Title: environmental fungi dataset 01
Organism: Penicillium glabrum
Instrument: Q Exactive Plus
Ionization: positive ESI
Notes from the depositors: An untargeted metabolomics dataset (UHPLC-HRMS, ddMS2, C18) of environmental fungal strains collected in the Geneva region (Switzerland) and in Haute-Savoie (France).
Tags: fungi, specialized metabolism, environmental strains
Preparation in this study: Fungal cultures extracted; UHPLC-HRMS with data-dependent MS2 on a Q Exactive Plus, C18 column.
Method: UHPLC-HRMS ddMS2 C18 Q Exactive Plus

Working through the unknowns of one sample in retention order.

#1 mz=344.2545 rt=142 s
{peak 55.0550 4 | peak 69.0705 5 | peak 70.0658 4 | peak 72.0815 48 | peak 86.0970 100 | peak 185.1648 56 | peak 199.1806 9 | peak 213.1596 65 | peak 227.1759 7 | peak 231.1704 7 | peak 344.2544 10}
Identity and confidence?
By mass alone: 86.0970 C5H12N+. Commonly read as 86.0970 (leucine or isoleucine immonium), though other structures fit. No confident formula. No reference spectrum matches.

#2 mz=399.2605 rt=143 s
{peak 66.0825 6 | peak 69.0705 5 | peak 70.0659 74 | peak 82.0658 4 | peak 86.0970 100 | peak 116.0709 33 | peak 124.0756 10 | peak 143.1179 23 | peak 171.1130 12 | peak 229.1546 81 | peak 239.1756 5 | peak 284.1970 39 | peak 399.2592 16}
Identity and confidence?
By mass alone: 171.1130 C8H15N2O2+, 143.1179 C7H15N2O+, 124.0756 C7H10NO+, 116.0709 C5H10NO2+, 86.0970 C5H12N+. Commonly read as 86.0970 (leucine or isoleucine immonium), though other structures fit. No confident formula. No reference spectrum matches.

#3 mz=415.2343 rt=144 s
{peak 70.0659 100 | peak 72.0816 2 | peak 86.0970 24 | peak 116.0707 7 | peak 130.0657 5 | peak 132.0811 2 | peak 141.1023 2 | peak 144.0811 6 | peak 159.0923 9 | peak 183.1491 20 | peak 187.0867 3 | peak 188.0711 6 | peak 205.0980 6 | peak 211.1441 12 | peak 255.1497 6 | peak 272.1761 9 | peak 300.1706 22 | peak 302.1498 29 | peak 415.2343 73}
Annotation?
By mass alone: 159.0923 C10H11N2+, 144.0811 C10H10N+, 116.0707 C5H10NO2+, 86.0970 C5H12N+. Commonly read as 86.0970 (leucine or isoleucine immonium), though other structures fit. No confident formula. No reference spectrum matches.

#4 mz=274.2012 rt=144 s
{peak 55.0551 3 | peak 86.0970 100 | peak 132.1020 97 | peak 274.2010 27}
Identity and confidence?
By mass alone: 132.1020 C6H14NO2+, 86.0970 C5H12N+. Commonly read as 86.0970 (leucine or isoleucine immonium), though other structures fit. No confident formula. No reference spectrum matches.

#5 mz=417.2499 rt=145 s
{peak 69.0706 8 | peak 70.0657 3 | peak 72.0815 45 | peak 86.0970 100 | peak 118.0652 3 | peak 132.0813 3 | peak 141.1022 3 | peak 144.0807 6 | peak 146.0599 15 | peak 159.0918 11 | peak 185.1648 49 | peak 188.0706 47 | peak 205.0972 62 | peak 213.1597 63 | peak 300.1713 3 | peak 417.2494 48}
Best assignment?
By mass alone: 159.0918 C10H11N2+, 146.0599 C9H8NO+, 144.0807 C10H10N+, 86.0970 C5H12N+. Commonly read as 86.0970 (leucine or isoleucine immonium), though other structures fit. No confident formula. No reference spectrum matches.

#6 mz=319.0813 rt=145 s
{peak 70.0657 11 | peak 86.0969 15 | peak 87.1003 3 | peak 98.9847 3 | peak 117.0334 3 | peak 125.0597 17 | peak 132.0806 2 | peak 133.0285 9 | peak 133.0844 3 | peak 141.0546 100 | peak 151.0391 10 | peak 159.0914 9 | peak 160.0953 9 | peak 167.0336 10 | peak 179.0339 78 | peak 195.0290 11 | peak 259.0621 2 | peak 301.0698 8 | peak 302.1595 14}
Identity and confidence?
By mass alone: 141.0546 C7H9O3+, 125.0597 C7H9O2+, 86.0969 C5H12N+. No confident formula. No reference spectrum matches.

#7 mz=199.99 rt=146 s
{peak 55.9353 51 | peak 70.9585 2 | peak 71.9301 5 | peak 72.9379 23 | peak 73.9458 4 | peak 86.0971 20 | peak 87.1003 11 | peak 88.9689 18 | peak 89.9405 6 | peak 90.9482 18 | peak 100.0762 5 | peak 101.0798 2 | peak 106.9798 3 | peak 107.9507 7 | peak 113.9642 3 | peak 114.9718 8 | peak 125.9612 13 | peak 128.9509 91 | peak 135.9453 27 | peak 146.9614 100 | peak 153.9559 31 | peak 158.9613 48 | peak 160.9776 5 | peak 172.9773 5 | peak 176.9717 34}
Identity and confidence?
Reads as inorganic or metal-containing ion. Confidence 0.80.

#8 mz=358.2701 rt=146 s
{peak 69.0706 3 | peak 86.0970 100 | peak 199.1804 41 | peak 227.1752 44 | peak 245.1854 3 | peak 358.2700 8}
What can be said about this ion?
By mass alone: 86.0970 C5H12N+. Commonly read as 86.0970 (leucine or isoleucine immonium), though other structures fit. No confident formula. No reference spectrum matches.

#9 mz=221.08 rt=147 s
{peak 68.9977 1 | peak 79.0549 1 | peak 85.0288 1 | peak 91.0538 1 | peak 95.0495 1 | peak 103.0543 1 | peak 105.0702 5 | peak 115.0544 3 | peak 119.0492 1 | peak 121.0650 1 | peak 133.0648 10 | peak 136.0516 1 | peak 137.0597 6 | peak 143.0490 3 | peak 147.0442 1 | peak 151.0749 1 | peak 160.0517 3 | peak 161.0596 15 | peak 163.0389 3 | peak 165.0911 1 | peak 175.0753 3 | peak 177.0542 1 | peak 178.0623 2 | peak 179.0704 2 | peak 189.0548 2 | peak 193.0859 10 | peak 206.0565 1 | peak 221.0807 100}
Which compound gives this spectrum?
By mass alone: 143.0490 C10H7O+, 115.0544 C9H7+, 105.0702 C8H9+, 95.0495 C6H7O+. No confident formula. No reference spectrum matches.

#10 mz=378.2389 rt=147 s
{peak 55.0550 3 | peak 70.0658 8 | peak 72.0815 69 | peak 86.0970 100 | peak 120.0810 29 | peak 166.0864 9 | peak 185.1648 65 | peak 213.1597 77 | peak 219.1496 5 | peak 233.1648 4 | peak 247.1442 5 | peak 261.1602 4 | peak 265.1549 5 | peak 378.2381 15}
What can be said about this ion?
By mass alone: 120.0810 C8H10N+, 86.0970 C5H12N+. Commonly read as 120.0810 (phenylalanine immonium), 86.0970 (leucine or isoleucine immonium), though other structures fit. No confident formula. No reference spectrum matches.

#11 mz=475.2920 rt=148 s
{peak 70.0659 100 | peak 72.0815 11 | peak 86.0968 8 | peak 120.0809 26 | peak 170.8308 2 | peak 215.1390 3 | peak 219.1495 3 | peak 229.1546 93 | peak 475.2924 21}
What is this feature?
By mass alone: 120.0809 C8H10N+, 86.0968 C5H12N+. Commonly read as 120.0809 (phenylalanine immonium), though other structures fit. No confident formula. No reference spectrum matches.

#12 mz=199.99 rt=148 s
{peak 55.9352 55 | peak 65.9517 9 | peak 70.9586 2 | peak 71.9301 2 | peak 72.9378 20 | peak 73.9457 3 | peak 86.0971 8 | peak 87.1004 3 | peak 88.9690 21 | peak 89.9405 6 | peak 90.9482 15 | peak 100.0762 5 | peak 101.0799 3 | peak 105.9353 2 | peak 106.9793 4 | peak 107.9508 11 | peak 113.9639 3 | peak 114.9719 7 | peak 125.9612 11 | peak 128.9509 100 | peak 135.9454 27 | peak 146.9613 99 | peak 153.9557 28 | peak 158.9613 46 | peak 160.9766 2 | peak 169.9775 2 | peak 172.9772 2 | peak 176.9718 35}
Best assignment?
Reads as inorganic or metal-containing ion. Confidence 0.80.

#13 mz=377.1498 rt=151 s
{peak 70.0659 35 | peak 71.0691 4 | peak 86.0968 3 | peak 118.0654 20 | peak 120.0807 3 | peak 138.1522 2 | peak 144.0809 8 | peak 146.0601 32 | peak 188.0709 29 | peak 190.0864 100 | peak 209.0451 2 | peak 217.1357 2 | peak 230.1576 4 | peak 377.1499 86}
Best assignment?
By mass alone: 144.0809 C10H10N+, 118.0654 C8H8N+. No confident formula. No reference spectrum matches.

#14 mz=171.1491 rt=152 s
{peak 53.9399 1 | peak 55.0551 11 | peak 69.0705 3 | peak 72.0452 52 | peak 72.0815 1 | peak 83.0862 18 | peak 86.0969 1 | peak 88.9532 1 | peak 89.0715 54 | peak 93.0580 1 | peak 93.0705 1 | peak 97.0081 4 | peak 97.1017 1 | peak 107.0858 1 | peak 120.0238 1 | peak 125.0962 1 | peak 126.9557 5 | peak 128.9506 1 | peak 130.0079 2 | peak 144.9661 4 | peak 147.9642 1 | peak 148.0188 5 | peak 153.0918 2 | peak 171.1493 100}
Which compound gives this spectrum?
By mass alone: 89.0715 C3H9N2O+, 69.0705 C5H9+. No confident formula. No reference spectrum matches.

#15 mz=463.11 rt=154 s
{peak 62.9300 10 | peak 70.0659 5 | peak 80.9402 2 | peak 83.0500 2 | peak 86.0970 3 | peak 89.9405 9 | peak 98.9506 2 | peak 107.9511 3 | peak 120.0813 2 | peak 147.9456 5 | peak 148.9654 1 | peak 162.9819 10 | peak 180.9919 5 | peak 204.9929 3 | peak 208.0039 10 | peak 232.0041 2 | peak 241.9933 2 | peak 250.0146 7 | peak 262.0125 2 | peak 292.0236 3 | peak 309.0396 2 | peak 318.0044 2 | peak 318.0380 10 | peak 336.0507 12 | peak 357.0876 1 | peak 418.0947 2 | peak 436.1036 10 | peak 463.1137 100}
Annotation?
By mass alone: 120.0813 C8H10N+, 86.0970 C5H12N+. Commonly read as 120.0813 (phenylalanine immonium), 86.0970 (leucine or isoleucine immonium), though other structures fit. No confident formula. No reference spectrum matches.

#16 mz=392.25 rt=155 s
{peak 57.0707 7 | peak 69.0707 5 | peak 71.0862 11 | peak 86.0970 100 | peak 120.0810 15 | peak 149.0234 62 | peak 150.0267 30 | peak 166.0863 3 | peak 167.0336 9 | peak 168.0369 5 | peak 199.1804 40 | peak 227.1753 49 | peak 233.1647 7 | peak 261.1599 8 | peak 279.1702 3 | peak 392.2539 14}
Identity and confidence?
By mass alone: 120.0810 C8H10N+, 86.0970 C5H12N+. Commonly read as 120.0810 (phenylalanine immonium), 86.0970 (leucine or isoleucine immonium), though other structures fit. No confident formula. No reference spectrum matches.

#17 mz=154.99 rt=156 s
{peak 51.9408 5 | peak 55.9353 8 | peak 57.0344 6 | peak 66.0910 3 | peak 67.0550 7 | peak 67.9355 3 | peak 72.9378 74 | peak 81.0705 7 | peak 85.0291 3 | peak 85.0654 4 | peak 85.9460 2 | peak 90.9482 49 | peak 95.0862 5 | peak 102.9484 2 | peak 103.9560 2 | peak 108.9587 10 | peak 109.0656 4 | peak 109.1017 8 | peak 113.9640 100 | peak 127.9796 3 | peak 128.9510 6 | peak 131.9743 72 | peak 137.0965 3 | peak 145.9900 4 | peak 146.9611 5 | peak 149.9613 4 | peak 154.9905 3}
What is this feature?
Reads as inorganic or metal-containing ion. Confidence 0.80.

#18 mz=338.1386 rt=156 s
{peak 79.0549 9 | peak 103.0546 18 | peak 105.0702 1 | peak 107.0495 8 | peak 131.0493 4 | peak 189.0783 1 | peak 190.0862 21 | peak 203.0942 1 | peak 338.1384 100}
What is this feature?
By mass alone: 107.0495 C7H7O+, 103.0546 C8H7+. No confident formula. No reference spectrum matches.

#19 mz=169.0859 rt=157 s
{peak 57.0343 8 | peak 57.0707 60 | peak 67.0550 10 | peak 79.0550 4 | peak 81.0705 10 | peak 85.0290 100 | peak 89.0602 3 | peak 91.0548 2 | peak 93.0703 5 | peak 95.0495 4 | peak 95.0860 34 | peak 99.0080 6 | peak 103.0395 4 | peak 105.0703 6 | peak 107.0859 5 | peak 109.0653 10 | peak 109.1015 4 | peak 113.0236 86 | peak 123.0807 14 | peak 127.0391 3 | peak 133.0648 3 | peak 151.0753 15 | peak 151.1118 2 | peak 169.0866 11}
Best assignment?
By mass alone: 123.0807 C8H11O+, 113.0236 C5H5O3+, 109.0653 C7H9O+, 105.0703 C8H9+, 99.0080 C4H3O3+, 95.0860 C7H11+, 93.0703 C7H9+, 85.0290 C4H5O2+. No confident formula. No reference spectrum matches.
